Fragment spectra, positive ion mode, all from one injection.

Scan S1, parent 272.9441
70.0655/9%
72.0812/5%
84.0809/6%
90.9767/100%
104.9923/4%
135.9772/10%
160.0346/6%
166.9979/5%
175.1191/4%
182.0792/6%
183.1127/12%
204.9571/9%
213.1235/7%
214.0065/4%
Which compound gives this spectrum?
Small ions: 70.0655 C4H8N+. Observed at 0.3 min.

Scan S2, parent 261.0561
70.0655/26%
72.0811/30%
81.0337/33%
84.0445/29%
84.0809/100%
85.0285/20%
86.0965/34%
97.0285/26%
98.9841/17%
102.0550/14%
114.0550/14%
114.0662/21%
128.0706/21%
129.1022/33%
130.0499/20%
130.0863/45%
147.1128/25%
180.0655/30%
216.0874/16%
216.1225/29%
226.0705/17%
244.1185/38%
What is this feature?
Small ions: 97.0285 C5H5O2+, 85.0285 C4H5O2+, 81.0337 C5H5O+, 72.0811 C4H10N+, 70.0655 C4H8N+. Observed at 0.3 min.

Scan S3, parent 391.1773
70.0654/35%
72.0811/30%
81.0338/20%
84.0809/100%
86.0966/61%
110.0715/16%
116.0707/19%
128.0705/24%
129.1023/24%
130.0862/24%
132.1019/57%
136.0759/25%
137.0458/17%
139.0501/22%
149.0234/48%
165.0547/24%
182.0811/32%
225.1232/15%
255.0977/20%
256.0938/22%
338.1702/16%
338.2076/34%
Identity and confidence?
Small ions: 139.0501 C6H7N2O2+, 136.0759 C8H10NO+, 132.1019 C6H14NO2+, 129.1023 C6H13N2O+, 116.0707 C5H10NO2+, 86.0966 C5H12N+, 84.0809 C5H10N+, 81.0338 C5H5O+, 72.0811 C4H10N+, 70.0654 C4H8N+. Observed at 0.4 min.

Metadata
Sample origin: Mus musculus
Acquired on: Q Exactive
Study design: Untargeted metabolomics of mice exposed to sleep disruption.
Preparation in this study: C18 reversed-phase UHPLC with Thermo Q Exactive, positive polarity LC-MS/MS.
Treatment: sleep disruption (group not specified)
Method: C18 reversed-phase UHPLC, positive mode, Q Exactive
Strain: C57BL/6N
Project: ONR MouseStudy
Keywords: Sleep disruption
